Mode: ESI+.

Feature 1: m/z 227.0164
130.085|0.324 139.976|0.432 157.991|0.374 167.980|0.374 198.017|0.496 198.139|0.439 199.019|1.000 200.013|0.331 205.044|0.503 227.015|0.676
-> Not annotated. RT 59 s.

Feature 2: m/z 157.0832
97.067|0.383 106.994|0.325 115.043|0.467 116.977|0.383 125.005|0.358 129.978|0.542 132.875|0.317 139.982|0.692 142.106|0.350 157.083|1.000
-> Best ion formula, uncertain: C6H14NaO3+. The call may need more than this one scan. Much of the strong signal is not assigned to this ion. RT 64 s.

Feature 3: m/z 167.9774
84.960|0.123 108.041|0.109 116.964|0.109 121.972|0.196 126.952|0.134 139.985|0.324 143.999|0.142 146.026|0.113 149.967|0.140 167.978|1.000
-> Precursor loses H2O to 149.967, CH2O2 to 121.972. RT 85 s.

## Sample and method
MS platform: maXis
Run type: blank
Method: C18 reversed-phase, positive mode, maXis
Dataset: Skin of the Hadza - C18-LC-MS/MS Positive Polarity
Tags: food, honey, plants, environment
Accession: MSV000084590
